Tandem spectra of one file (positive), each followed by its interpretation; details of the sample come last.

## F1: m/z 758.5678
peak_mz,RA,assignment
576.5589,111,
575.5773,233,C39H75O2+
520.3558,185,
504.3580,54,
503.3458,221,
502.3574,656,
497.3854,308,
496.3767,999,C25H55NO6P+
479.3898,135,
478.4070,360,
-> Tentatively the lipid PC 34:2 (C42H80NO8P, [M+H]+). A better scan would help confirm this. Estimated probability 0.55. tR 790 s.

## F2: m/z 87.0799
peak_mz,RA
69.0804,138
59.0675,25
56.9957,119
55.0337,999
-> Ion formula probably C5H11O+. A better scan would help confirm this. Some main peaks are unassigned, so the spectrum may be mixed. tR 793 s.

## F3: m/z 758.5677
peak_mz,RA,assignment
576.5534,94,
575.5509,237,C35H76O3P+
521.3068,59,
520.3162,176,
503.3604,206,
502.3689,654,
497.3597,287,C25H54O7P+
496.3716,999,C25H55NO6P+
479.3636,113,C29H52O3P+
478.3813,350,
-> Ion formula C42H81NO8P+; adduct and structure open. A better scan would help confirm this. Estimated probability 0.94. tR 789 s.

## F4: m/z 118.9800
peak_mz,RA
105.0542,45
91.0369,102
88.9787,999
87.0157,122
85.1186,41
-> Likely inorganic or metal-containing ion. A better scan would help confirm this. Estimated probability 0.78. tR 788 s.

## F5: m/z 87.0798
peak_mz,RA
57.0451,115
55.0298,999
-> Ion formula probably C5H11O+. A better scan would help confirm this. Some main peaks are unassigned, so the spectrum may be mixed. tR 803 s.

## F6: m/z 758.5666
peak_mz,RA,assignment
576.5634,137,
575.5674,175,
520.3740,144,C27H55NO6P+
504.3654,201,
503.3756,282,
502.3639,557,C27H53NO5P+
497.3815,366,
496.3796,999,
479.3769,173,C29H51O5+
478.3952,469,
-> Tentatively the lipid PC 34:2 (C42H80NO8P, [M+H]+). A better scan would help confirm this. Estimated probability 0.57. tR 798 s.

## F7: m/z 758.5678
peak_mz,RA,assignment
576.5385,117,C37H70NO3+
575.5419,249,C38H71O3+
520.3517,150,
504.3416,107,C26H51NO6P+
503.3419,259,
502.3641,682,C27H53NO5P+
497.3789,326,
496.3553,999,C28H51NO4P+
479.3988,122,
478.4138,388,
-> Ion formula probably C42H81NO8P+. A better scan would help confirm this. Estimated probability 0.76. tR 793 s.

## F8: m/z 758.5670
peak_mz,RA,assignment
576.5484,125,
575.5724,221,
520.3958,155,
504.4155,117,
503.3964,225,
502.4086,597,
497.4042,354,
496.4133,999,C26H59NO5P+
479.4357,114,
478.4368,410,C27H61NO3P+
-> Ion formula probably C42H81NO8P+. A better scan would help confirm this. Estimated probability 0.76. tR 795 s.

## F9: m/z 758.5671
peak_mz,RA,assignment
576.5307,118,
575.5682,233,
520.3417,178,C26H51NO7P+
504.3362,88,
503.3391,202,
502.3493,662,C23H53NO8P+
497.3874,353,
496.3623,999,
479.3726,143,C29H51O5+
478.3777,403,
-> Ion formula probably C42H81NO8P+. A better scan would help confirm this. Estimated probability 0.73. tR 794 s.

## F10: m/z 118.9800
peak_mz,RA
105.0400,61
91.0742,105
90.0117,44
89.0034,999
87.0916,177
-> Likely inorganic or metal-containing ion. A better scan would help confirm this. Estimated probability 0.78. tR 791 s.

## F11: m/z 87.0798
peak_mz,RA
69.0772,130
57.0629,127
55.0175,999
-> Ion formula probably C5H11O+. A better scan would help confirm this. Some main peaks are unassigned, so the spectrum may be mixed. tR 800 s.

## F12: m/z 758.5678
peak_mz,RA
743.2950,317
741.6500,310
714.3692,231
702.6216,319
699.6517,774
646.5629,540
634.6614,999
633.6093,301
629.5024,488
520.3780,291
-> Ion formula probably C42H81NO8P+. tR 802 s.

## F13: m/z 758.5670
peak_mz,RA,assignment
576.5187,144,
575.5508,161,C35H76O3P+
520.3364,168,C26H51NO7P+
504.3006,152,
503.3082,264,C26H48O7P+
502.3309,596,C26H49NO6P+
497.3398,375,C28H50O5P+
496.3842,999,
479.3658,145,
478.3640,390,C25H53NO5P+
-> Ion formula probably C42H81NO8P+. A better scan would help confirm this. Estimated probability 0.76. tR 797 s.

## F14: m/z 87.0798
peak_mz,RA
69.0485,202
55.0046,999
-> Ion formula probably C5H11O+. A better scan would help confirm this. Some main peaks are unassigned, so the spectrum may be mixed. tR 805 s.

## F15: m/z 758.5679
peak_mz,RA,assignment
576.5424,108,C34H75NO3P+
575.5424,246,C38H71O3+
521.3367,57,
520.3493,194,
503.3586,204,
502.3525,677,C23H53NO8P+
497.3576,321,C25H54O7P+
496.3902,999,C29H55NO3P+
479.4144,122,
478.3815,390,
-> Tentatively the lipid PC 34:2 (C42H80NO8P, [M+H]+). A better scan would help confirm this. Estimated probability 0.57. tR 785 s.

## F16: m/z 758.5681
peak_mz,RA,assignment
576.5107,104,
575.5236,207,
520.3098,173,
504.3777,74,C27H55NO5P+
503.3331,195,
502.3492,653,C23H53NO8P+
497.3473,314,
496.3488,999,
479.3824,113,
478.3813,387,
-> Ion formula probably C42H81NO8P+. A better scan would help confirm this. Estimated probability 0.78. tR 791 s.

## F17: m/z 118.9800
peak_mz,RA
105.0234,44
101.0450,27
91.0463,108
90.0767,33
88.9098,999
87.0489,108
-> Likely inorganic or metal-containing ion. A better scan would help confirm this. Estimated probability 0.78. tR 786 s.

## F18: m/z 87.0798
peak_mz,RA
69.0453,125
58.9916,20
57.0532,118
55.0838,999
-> Ion formula probably C5H11O+. A better scan would help confirm this. Some main peaks are unassigned, so the spectrum may be mixed. tR 804 s.

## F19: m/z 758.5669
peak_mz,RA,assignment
576.5609,124,
575.5576,230,C35H76O3P+
520.3568,131,
504.3807,165,
503.3755,262,
502.3748,535,
497.3701,352,
496.3792,999,C25H55NO6P+
479.3778,126,C29H51O5+
478.4105,409,
-> Tentatively the lipid PC 34:2 (C42H80NO8P, [M+H]+). A better scan would help confirm this. Estimated probability 0.56. tR 796 s.

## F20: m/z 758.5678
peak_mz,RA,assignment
576.5510,116,
575.5256,235,
521.3015,64,
520.2999,177,C25H47NO8P+
503.3301,251,
502.3403,727,
497.3397,333,C28H50O5P+
496.3547,999,C28H51NO4P+
479.3582,110,
478.3674,420,C25H53NO5P+
-> Ion formula probably C42H81NO8P+. A better scan would help confirm this. Estimated probability 0.76. tR 787 s.

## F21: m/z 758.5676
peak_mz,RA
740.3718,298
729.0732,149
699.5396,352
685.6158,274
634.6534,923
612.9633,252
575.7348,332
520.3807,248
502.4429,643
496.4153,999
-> Ion formula C42H81NO8P+; adduct and structure open. A better scan would help confirm this. tR 803 s.

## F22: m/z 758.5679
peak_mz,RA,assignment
576.5209,111,
575.5178,210,
521.3635,58,C27H54O7P+
520.3427,188,C26H51NO7P+
503.3482,223,
502.3436,663,
497.3561,312,C25H54O7P+
496.3715,999,C25H55NO6P+
479.3541,115,
478.3705,375,
-> Ion formula probably C42H81NO8P+. A better scan would help confirm this. Estimated probability 0.89. tR 789 s.

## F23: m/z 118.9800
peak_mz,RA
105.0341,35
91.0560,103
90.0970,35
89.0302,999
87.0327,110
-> Likely inorganic or metal-containing ion. A better scan would help confirm this. Estimated probability 0.78. tR 788 s.

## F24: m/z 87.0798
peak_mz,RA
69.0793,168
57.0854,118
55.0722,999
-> Ion formula probably C5H11O+. A better scan would help confirm this. Some main peaks are unassigned, so the spectrum may be mixed. tR 806 s.

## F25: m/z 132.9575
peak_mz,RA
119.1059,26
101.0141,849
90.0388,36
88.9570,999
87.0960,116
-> Likely inorganic or metal-containing ion. A better scan would help confirm this. Estimated probability 0.61. tR 803 s.

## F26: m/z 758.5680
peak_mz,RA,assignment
576.6065,105,C39H78NO+
575.6034,206,
520.3849,153,
504.4271,76,
503.4105,202,C32H55O4+
502.4291,628,
497.4251,320,
496.4351,999,C30H58NO4+
479.4464,91,C31H59O3+
478.4293,414,
-> Likely the lipid PC 34:2 (C42H80NO8P, [M+H]+). A better scan would help confirm this. Estimated probability 0.84. tR 792 s.

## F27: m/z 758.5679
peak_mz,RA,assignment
576.5572,118,
575.5430,231,C38H71O3+
521.3411,69,
520.3373,197,C26H51NO7P+
503.3514,235,
502.3493,711,C23H53NO8P+
497.3532,282,
496.3484,999,
479.3842,122,C26H56O5P+
478.3777,388,
-> Ion formula probably C42H81NO8P+. Estimated probability 0.79. tR 788 s.

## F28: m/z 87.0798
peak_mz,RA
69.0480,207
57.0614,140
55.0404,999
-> Ion formula probably C5H11O+. A better scan would help confirm this. Some main peaks are unassigned, so the spectrum may be mixed. tR 807 s.

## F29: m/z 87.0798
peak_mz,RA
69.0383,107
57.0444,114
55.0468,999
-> Ion formula probably C5H11O+. A better scan would help confirm this. Some main peaks are unassigned, so the spectrum may be mixed. tR 801 s.

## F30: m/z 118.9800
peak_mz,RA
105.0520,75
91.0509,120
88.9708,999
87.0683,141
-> Likely inorganic or metal-containing ion. A better scan would help confirm this. Estimated probability 0.78. tR 794 s.

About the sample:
Organism: Homo sapiens
Acquired on: LTQ Orbitrap Velos (Thermo Scientific)
Material: maternal plasma
Project: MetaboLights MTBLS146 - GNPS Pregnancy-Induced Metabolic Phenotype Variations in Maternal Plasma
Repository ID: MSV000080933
